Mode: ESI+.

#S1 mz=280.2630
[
280.2626 [100] <C18H34NO+ precursor>
263.2363 [61] <C18H31O+ (loss of NH3)>
245.2255 [29] <C18H29+ (loss of H2O + NH3)>
95.0857 [18] <C7H11+>
109.1012 [16] <C8H13+>
81.0702 [14] <C6H9+>
123.1166 [13] <C9H15+>
149.0228 [12]
83.0859 [10] <C6H11+>
150.0266 [9]
]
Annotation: C18H34NO+; most likely C18H33NO as [M+H]+. No structure assigned. RT = 1094 s

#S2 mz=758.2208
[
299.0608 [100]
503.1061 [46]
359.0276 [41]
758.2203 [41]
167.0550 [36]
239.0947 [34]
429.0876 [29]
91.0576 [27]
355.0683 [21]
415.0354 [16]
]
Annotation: Reads as siloxane background ion. RT = 1097 s

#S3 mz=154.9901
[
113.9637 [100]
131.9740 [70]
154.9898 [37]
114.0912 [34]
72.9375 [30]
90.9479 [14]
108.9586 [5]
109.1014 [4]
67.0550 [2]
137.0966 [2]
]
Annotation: Reads as inorganic or metal-containing ion. RT = 1098 s

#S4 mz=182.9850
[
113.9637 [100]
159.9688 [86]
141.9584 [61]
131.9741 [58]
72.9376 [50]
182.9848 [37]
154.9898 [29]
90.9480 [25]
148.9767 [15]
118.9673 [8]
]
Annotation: Reads as inorganic or metal-containing ion. RT = 1102 s

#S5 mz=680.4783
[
663.4521 [100] <C42H64O4P+ (loss of NH3)>
495.2647 [91] <C30H40O4P+>
551.3267 [64] <C34H48O4P+>
607.3890 [30] <C38H56O4P+ (loss of C4H11N)>
439.2022 [15] <C26H32O4P+>
662.5010 [7]
138.0903 [5]
95.0857 [5] <C7H11+>
620.5421 [4]
121.1016 [4] <C9H13+>
]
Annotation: [M+NH4]+ of C42H63O4P, probably Tris(2,4-di-tert-butylphenyl)phosphate, CC(C)(C)c1ccc(OP(=O)(Oc2ccc(C(C)(C)C)cc2C(C)(C)C)Oc2ccc(C(C)(C)C)cc2C(C)(C)C)c(C(C)(C)C)c1. RT = 1106 s.
Possible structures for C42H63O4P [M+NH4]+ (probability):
  Tris(2,4-di-tert-butylphenyl)phosphate, CC(C)(C)c1ccc(OP(=O)(Oc2ccc(C(C)(C)C)cc2C(C)(C)C)Oc2ccc(C(C)(C)C)cc2C(C)(C)C)c(C(C)(C)C)c1 (71%)
  tris(3,5-ditert-butylphenyl) phosphate, CC(C)(C)c1cc(OP(=O)(Oc2cc(C(C)(C)C)cc(C(C)(C)C)c2)Oc2cc(C(C)(C)C)cc(C(C)(C)C)c2)cc(C(C)(C)C)c1 (4%)
  other (25%)

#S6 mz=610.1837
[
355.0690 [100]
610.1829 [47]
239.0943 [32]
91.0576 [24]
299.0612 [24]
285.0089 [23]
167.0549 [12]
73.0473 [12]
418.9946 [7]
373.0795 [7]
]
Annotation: Reads as siloxane background ion. RT = 1107 s

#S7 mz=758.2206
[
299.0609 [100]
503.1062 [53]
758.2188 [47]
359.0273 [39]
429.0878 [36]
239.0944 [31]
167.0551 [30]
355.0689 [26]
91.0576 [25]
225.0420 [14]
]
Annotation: Reads as siloxane background ion. RT = 1107 s

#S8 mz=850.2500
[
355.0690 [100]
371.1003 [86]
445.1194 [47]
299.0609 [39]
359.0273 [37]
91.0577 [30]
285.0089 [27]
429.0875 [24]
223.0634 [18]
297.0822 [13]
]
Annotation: Reads as siloxane background ion. RT = 1120 s

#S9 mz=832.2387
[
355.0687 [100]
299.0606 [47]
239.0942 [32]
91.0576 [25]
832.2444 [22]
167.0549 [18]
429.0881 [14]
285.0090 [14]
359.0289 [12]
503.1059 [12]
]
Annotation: Reads as siloxane background ion. RT = 1120 s

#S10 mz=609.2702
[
609.2678 [100] <C35H37N4O6+ precursor>
591.2580 [32] <C35H35N4O5+ (loss of H2O)>
563.2646 [13] <C34H35N4O4+ (loss of CH2O2)>
172.1151 [7]
496.2682 [7]
581.2778 [6]
497.2737 [5]
549.2383 [5] <C34H33N2O5+ (loss of CH4N2O)>
565.2784 [5]
531.2357 [5] <C30H33N3O6+•>
]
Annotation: C35H37N4O6+; most likely C35H36N4O6 as [M+H]+. No structure assigned. Class: Tetrapyrroles and derivatives. RT = 1122 s

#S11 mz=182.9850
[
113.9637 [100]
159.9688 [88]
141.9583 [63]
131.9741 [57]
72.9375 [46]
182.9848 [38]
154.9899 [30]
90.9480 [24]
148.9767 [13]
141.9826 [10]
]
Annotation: Reads as inorganic or metal-containing ion. RT = 1126 s

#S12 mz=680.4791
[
663.4523 [100] <C42H64O4P+ (loss of NH3)>
495.2647 [74] <C30H40O4P+>
551.3266 [50] <C34H48O4P+>
607.3915 [25] <C38H56O4P+ (loss of C4H11N)>
439.2037 [10] <C26H32O4P+>
81.0700 [2]
546.4241 [2]
284.0777 [2]
161.1313 [2]
657.1803 [2]
]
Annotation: [M+NH4]+ of C42H63O4P, probably Tris(2,4-di-tert-butylphenyl)phosphate, CC(C)(C)c1ccc(OP(=O)(Oc2ccc(C(C)(C)C)cc2C(C)(C)C)Oc2ccc(C(C)(C)C)cc2C(C)(C)C)c(C(C)(C)C)c1. RT = 1127 s.
Possible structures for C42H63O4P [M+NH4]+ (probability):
  Tris(2,4-di-tert-butylphenyl)phosphate, CC(C)(C)c1ccc(OP(=O)(Oc2ccc(C(C)(C)C)cc2C(C)(C)C)Oc2ccc(C(C)(C)C)cc2C(C)(C)C)c(C(C)(C)C)c1 (72%)
  tris(3,5-ditert-butylphenyl) phosphate, CC(C)(C)c1cc(OP(=O)(Oc2cc(C(C)(C)C)cc(C(C)(C)C)c2)Oc2cc(C(C)(C)C)cc(C(C)(C)C)c2)cc(C(C)(C)C)c1 (4%)
  other (24%)

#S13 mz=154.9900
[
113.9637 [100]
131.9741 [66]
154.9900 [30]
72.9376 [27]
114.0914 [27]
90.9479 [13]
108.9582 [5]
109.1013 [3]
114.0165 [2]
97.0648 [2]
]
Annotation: Reads as inorganic or metal-containing ion. RT = 1127 s

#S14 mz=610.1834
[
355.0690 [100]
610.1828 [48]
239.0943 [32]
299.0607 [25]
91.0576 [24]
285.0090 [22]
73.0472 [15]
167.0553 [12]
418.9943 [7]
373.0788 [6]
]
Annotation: Reads as siloxane background ion. RT = 1130 s

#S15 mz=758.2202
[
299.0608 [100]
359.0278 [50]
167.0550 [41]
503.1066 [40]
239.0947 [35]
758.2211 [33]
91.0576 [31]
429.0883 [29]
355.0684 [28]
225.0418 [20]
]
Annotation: Reads as siloxane background ion. RT = 1130 s

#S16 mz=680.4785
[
663.4520 [100] <C42H64O4P+ (loss of NH3)>
495.2649 [53] <C30H40O4P+>
551.3266 [35] <C34H48O4P+>
607.3912 [24] <C38H56O4P+ (loss of C4H11N)>
439.2034 [5] <C26H32O4P+>
93.9486 [3]
218.1405 [3]
]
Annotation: [M+NH4]+ of C42H63O4P, probably Tris(2,4-di-tert-butylphenyl)phosphate, CC(C)(C)c1ccc(OP(=O)(Oc2ccc(C(C)(C)C)cc2C(C)(C)C)Oc2ccc(C(C)(C)C)cc2C(C)(C)C)c(C(C)(C)C)c1. Class: Organic phosphoric acids and derivatives. RT = 1142 s.
Possible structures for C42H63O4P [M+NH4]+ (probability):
  Tris(2,4-di-tert-butylphenyl)phosphate, CC(C)(C)c1ccc(OP(=O)(Oc2ccc(C(C)(C)C)cc2C(C)(C)C)Oc2ccc(C(C)(C)C)cc2C(C)(C)C)c(C(C)(C)C)c1 (73%)
  tris(3,5-ditert-butylphenyl) phosphate, CC(C)(C)c1cc(OP(=O)(Oc2cc(C(C)(C)C)cc(C(C)(C)C)c2)Oc2cc(C(C)(C)C)cc(C(C)(C)C)c2)cc(C(C)(C)C)c1 (4%)
  other (23%)

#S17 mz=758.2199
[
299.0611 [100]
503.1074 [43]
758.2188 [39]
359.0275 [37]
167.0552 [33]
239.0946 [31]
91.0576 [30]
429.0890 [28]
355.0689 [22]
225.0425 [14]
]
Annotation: Reads as siloxane background ion. RT = 1142 s

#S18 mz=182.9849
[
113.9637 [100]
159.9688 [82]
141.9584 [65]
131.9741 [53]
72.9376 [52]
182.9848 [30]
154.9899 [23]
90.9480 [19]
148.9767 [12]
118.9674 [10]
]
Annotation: Reads as inorganic or metal-containing ion. RT = 1144 s

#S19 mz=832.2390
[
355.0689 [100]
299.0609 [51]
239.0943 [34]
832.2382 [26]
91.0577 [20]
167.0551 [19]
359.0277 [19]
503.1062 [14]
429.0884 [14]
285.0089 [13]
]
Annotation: Reads as siloxane background ion. RT = 1144 s

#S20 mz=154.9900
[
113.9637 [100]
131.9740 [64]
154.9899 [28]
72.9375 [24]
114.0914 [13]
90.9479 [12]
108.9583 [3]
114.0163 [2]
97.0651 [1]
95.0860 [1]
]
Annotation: Reads as inorganic or metal-containing ion. RT = 1145 s

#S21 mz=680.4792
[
663.4517 [100] <C42H64O4P+ (loss of NH3)>
495.2646 [94] <C30H40O4P+>
551.3275 [66] <C34H48O4P+>
607.3914 [30] <C38H56O4P+ (loss of C4H11N)>
439.2011 [11]
96.9957 [5]
95.0855 [3]
81.0705 [3]
107.0852 [3]
456.1748 [3]
]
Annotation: [M+NH4]+ of C42H63O4P, probably Tris(2,4-di-tert-butylphenyl)phosphate, CC(C)(C)c1ccc(OP(=O)(Oc2ccc(C(C)(C)C)cc2C(C)(C)C)Oc2ccc(C(C)(C)C)cc2C(C)(C)C)c(C(C)(C)C)c1. RT = 1153 s.
Possible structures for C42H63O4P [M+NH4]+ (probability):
  Tris(2,4-di-tert-butylphenyl)phosphate, CC(C)(C)c1ccc(OP(=O)(Oc2ccc(C(C)(C)C)cc2C(C)(C)C)Oc2ccc(C(C)(C)C)cc2C(C)(C)C)c(C(C)(C)C)c1 (72%)
  tris(3,5-ditert-butylphenyl) phosphate, CC(C)(C)c1cc(OP(=O)(Oc2cc(C(C)(C)C)cc(C(C)(C)C)c2)Oc2cc(C(C)(C)C)cc(C(C)(C)C)c2)cc(C(C)(C)C)c1 (4%)
  other (24%)

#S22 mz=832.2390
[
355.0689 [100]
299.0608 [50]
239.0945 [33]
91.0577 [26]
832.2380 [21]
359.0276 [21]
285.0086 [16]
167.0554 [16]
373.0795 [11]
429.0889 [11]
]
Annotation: Reads as siloxane background ion. RT = 1156 s

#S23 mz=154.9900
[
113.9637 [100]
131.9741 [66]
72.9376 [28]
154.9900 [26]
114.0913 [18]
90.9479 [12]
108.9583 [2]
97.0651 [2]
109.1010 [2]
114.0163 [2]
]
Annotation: Reads as inorganic or metal-containing ion. RT = 1159 s

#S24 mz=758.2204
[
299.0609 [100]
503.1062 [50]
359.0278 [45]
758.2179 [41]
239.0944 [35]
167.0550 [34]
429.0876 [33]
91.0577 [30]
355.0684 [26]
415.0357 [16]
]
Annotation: Reads as siloxane background ion. RT = 1164 s

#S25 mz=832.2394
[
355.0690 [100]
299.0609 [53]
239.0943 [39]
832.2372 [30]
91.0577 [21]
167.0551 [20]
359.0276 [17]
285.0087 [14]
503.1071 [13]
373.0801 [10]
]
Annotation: Reads as siloxane background ion. RT = 1166 s

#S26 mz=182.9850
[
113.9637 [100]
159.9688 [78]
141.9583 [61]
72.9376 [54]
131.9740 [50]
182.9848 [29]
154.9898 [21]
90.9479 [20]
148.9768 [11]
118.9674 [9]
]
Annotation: Reads as inorganic or metal-containing ion. RT = 1167 s

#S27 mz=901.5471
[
623.2483 [100] <C35H35N4O7+>
605.2371 [45] <C35H33N4O6+>
901.5461 [40] <C55H73N4O7+ precursor>
545.2169 [32] <C33H29N4O4+>
601.5143 [11]
563.2253 [10]
573.2123 [9] <C34H29N4O5+>
622.2360 [8]
873.5456 [7]
121.1011 [7] <C9H13+>
]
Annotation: Ion formula probably C55H73N4O7+. RT = 1172 s.
Possible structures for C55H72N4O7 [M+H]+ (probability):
  C=Cc1c(C)c2cc3nc(c4c5[nH]c(cc6nc(cc1[nH]2)C(C=O)=C6CC)c(C)c5C(=O)C4(O)C(=O)OC)C(CCC(=O)OCC=C(C)CCCC(C)CCCC(C)CCCC(C)C)C3C (39%)
  other (61%)

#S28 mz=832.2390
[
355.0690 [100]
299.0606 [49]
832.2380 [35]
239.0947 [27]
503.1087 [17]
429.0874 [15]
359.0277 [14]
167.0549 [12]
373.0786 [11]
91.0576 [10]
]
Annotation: Reads as siloxane background ion. RT = 1178 s

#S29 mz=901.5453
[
623.2485 [100] <C35H35N4O7+>
901.5433 [45] <C55H73N4O7+ precursor>
605.2354 [37]
545.2175 [30] <C33H29N4O4+>
873.5383 [10]
573.2110 [9] <C34H29N4O5+>
595.2543 [7] <C34H35N4O6+>
517.2213 [7]
563.2233 [7]
95.0855 [7] <C7H11+>
]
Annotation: Ion formula probably C55H73N4O7+. RT = 1183 s.
Possible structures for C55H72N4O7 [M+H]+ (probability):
  C=Cc1c(C)c2cc3nc(c4c5[nH]c(cc6nc(cc1[nH]2)C(C=O)=C6CC)c(C)c5C(=O)C4(O)C(=O)OC)C(CCC(=O)OCC=C(C)CCCC(C)CCCC(C)CCCC(C)C)C3C (39%)
  other (61%)

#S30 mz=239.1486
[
89.0600 [100] <C4H9O2+ (piece *CCOCCO)>
133.0857 [52] <C6H13O3+ (piece *CCOCCOCCO)>
239.1485 [14] <C10H23O6+ precursor>
177.1116 [6] <C8H17O4+ (piece *CCOCCOCCOCCO)>
130.0860 [4]
151.0962 [4] <C6H15O4+ (piece *OCCOCCOCCO)>
107.0703 [3]
195.1224 [3]
87.0444 [1]
]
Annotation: [M+H]+ of C10H22O6, probably pentaethylene glycol, OCCOCCOCCOCCOCCO. Class: Organooxygen compounds. RT = 1183 s.
Possible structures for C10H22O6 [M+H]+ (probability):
  pentaethylene glycol, OCCOCCOCCOCCOCCO (90%)
  other (10%)

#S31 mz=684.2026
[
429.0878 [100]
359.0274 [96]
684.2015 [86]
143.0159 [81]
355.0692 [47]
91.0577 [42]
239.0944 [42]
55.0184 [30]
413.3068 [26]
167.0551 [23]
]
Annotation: Reads as siloxane background ion. RT = 1184 s

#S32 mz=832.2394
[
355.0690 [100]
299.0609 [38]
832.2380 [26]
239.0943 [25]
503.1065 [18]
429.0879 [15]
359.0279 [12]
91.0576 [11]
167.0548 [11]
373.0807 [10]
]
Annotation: Reads as siloxane background ion. RT = 1188 s

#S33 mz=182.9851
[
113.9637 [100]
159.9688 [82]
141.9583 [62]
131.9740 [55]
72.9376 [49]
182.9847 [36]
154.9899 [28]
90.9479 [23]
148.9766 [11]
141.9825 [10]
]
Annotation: Reads as inorganic or metal-containing ion. RT = 1192 s

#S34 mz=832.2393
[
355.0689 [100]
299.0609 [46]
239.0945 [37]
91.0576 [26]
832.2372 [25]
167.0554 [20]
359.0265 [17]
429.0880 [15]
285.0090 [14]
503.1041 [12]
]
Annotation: Reads as siloxane background ion. RT = 1199 s

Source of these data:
Organism or sample type: Solanum pseudoquina
Instrument: Q Exactive Plus
Preparation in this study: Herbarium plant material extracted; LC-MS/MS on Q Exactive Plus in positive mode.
Run details: method: positive mode, Q Exactive Plus; material: herbarium plant specimen
Project: RFA Herbarium Solanum samples 2018
Keywords: Solanum, Herbarium
Accession: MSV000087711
